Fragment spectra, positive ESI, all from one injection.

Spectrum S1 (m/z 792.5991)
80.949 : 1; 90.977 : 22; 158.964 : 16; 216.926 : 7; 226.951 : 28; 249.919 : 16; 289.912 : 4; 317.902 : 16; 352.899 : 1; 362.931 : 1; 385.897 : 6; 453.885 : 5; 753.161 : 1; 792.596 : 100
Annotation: Tentative composition C44H83NNaO9+. A better scan would help confirm this. It comes off at 7.7 min.

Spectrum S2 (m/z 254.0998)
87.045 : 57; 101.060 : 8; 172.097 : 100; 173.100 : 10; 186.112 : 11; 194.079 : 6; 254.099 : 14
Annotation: [M+Na]+ of C10H17NO5; best candidate, uncertain: 2-[acetyl(2-acetyloxyethyl)amino]ethyl acetate, CC(=O)OCCN(CCOC(C)=O)C(C)=O. Likely class: Carboxylic acids and derivatives. It comes off at 7.8 min.
Peak formulas, by exact mass: m/z 254.099 C10H17NNaO5+ (precursor) | m/z 194.079 C8H13NNaO3+ (loss of C2H4O2) | m/z 186.112 C9H16NO3+ (loss of CHNaO2) | m/z 172.097 C8H14NO3+ (loss of C2H3NaO2) | m/z 101.060 C5H9O2+ | m/z 87.045 C4H7O2+
Ranked candidates for C10H17NO5 [M+Na]+: 2-[acetyl(2-acetyloxyethyl)amino]ethyl acetate, CC(=O)OCCN(CCOC(C)=O)C(C)=O: 65% | other: 35%

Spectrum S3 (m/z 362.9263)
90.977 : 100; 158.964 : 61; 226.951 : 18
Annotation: Reads as salt cluster ion (C5H5O10Na6+). It comes off at 7.8 min.

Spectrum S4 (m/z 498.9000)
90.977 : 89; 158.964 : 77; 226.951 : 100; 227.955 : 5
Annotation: Reads as salt cluster ion (C7H3O10F6Na6+). It comes off at 7.8 min.

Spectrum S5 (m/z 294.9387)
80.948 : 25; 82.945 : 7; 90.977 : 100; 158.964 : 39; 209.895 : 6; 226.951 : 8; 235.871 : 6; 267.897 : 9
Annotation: Likely inorganic or metal-containing ion. It comes off at 7.8 min.

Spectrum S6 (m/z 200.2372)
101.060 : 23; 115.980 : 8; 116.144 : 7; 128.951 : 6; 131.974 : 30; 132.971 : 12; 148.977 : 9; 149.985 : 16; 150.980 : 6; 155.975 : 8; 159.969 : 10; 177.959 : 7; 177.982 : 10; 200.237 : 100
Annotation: Tentative composition C13H30N+. This spectrum alone may not be enough to confirm it. Some main peaks are unassigned, so the spectrum may be mixed. It comes off at 7.8 min.

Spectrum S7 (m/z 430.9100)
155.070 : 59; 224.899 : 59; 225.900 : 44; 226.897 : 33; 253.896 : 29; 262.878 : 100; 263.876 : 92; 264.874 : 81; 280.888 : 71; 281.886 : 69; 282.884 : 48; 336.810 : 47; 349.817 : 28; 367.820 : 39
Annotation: Likely inorganic or metal-containing ion. It comes off at 7.8 min.

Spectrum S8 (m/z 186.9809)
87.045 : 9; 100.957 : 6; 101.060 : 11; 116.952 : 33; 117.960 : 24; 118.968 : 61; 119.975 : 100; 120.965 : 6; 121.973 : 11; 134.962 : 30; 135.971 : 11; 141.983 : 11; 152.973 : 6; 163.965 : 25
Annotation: Likely inorganic or metal-containing ion. It comes off at 7.8 min.

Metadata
Source: Zea mays
Instrument: Q-Exactive
Method: Q-Exactive LC-MS/MS
Study: 3D-Maize I
Tags: Maize, Metabolomics, LC-MS/MS
